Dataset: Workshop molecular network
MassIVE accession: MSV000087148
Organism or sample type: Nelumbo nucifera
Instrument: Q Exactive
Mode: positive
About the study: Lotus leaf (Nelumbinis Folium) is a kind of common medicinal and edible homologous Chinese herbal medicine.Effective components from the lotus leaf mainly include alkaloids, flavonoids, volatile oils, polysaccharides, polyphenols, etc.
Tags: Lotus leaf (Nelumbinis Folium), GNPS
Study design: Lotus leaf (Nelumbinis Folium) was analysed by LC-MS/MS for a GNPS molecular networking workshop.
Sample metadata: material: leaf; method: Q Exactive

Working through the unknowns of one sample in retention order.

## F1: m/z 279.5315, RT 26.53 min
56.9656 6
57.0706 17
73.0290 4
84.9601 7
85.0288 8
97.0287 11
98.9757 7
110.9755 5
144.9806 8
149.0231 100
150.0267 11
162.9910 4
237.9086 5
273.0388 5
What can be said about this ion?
Formula: undetermined. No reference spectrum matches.

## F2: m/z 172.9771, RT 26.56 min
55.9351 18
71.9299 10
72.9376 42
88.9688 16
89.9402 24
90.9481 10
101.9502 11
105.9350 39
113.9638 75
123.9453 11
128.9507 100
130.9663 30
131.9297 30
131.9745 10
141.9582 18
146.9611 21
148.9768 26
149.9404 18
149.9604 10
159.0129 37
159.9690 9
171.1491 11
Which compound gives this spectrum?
Reads as inorganic or metal-containing ion. Confidence 0.80.

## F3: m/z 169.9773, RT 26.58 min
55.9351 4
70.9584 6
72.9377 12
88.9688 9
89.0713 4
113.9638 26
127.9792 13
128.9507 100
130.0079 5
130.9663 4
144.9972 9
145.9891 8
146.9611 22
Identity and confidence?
Reads as inorganic or metal-containing ion. Confidence 0.80.

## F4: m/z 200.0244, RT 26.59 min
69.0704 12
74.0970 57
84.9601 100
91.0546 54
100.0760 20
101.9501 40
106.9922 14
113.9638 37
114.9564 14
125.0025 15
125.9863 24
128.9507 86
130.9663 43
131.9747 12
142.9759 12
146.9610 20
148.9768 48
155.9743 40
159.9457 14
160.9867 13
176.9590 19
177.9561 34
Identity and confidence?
Reads as inorganic or metal-containing ion. Confidence 0.80.

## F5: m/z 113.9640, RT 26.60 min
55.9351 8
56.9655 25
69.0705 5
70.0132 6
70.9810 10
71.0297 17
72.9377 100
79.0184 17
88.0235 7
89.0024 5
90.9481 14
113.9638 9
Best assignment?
Likely iron adduct ion: FeC2H4NO+. Confidence 0.97.

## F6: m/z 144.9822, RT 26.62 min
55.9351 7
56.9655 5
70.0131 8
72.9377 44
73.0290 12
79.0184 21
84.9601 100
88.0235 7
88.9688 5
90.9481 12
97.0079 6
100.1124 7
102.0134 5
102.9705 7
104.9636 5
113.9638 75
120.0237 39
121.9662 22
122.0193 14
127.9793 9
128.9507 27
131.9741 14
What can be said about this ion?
Reads as inorganic or metal-containing ion. Confidence 0.80.

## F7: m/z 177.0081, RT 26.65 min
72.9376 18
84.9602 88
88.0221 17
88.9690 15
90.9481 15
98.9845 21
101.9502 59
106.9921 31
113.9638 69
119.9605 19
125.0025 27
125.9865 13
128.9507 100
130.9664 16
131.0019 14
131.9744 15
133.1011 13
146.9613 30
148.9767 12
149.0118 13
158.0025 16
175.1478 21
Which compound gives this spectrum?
Reads as inorganic or metal-containing ion. Confidence 0.80.

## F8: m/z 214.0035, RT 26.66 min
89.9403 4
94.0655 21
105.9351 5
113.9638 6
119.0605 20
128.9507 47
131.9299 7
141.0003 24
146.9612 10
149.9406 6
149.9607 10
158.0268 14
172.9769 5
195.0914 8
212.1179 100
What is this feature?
Formula: undetermined. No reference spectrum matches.

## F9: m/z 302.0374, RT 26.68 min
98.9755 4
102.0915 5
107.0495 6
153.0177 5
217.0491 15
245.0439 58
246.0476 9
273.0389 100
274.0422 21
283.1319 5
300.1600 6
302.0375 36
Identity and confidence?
Composition C15H9O7+; not identified further. The selected precursor is its M+1 isotope peak. Confidence 0.92.

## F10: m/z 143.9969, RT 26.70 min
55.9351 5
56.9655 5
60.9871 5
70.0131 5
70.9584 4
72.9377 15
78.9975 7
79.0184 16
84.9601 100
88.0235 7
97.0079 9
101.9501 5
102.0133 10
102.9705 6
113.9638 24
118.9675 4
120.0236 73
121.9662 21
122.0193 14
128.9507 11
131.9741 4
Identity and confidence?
Reads as inorganic or metal-containing ion. Confidence 0.80.

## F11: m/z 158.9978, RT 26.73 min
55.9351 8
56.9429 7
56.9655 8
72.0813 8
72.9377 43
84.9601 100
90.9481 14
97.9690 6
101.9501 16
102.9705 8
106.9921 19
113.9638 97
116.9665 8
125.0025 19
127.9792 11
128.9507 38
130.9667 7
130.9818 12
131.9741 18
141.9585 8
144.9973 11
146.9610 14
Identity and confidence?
Reads as inorganic or metal-containing ion. Confidence 0.80.

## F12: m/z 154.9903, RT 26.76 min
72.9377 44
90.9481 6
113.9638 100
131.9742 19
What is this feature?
Reads as inorganic or metal-containing ion. Confidence 0.80.

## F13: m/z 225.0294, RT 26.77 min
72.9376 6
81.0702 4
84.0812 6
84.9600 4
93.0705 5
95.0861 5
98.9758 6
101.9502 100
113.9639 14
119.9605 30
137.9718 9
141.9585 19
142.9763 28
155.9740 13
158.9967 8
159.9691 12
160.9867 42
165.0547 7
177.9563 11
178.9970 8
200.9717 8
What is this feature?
Reads as inorganic or metal-containing ion. Confidence 0.80.

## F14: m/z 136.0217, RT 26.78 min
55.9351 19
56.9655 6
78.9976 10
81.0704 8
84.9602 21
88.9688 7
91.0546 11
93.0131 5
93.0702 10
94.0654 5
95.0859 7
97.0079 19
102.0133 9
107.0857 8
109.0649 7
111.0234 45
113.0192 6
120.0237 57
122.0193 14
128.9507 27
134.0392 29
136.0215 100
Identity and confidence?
Tentative composition C7H6NS+. This spectrum alone may not be enough to confirm it. Much of the strong signal is not assigned to this ion.

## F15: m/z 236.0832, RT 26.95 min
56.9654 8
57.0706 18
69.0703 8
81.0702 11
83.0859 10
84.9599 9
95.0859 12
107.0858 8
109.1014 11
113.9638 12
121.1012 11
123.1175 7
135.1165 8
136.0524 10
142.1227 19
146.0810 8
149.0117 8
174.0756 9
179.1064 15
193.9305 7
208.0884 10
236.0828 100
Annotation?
Precursor loses CO to 208.0884. Fragments with one fitting formula: 121.1012 C9H13+, 109.1014 C8H13+, 107.0858 C8H11+, 95.0859 C7H11+, 83.0859 C6H11+, 81.0702 C6H9+, 69.0703 C5H9+. Formula: undetermined. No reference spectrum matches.

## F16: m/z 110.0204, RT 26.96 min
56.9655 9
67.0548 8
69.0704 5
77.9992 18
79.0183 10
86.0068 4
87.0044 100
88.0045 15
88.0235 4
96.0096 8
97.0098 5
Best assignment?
Likely magnesium adduct ion: MgC2H4N3O+. This scan alone may not settle the call. Confidence 0.89.

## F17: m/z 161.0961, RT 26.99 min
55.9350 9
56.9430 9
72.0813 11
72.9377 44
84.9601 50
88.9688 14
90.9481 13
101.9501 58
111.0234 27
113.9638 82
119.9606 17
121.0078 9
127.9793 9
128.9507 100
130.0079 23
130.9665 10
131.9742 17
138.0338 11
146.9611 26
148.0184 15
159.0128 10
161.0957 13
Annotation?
Tentative composition C11H13O+. This spectrum alone may not be enough to confirm it. Much of the strong signal is not assigned to this ion.

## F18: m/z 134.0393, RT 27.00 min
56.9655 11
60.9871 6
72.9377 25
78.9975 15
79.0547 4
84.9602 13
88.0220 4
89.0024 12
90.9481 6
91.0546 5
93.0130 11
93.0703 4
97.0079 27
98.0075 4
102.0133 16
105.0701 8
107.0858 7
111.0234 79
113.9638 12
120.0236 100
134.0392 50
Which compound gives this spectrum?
Precursor loses CH4O to 102.0133. Formula: undetermined. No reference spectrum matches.

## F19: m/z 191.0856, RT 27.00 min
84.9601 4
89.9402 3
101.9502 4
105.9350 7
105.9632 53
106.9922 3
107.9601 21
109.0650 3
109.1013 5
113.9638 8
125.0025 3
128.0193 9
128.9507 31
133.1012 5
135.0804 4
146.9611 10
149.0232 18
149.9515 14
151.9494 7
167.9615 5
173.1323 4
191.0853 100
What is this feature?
Tentative composition C15H11+. Possibly formed in the source. Much of the strong signal is not assigned to this ion.

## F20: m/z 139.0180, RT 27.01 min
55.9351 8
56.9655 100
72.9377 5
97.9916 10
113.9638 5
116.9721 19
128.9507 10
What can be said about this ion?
Reads as inorganic or metal-containing ion. Confidence 0.80.

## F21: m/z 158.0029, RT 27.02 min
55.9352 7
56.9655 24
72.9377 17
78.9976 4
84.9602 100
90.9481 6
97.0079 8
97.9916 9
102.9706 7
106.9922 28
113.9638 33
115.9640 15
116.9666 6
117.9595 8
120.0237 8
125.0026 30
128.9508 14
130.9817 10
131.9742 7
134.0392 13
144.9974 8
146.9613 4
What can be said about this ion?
Reads as inorganic or metal-containing ion. Confidence 0.80.

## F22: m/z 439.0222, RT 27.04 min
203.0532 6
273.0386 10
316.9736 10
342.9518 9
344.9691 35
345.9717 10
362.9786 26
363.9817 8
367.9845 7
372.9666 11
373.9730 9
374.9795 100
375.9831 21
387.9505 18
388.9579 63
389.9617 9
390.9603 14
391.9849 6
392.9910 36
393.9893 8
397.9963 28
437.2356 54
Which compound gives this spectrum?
Reads as inorganic or metal-containing ion. Confidence 0.80.
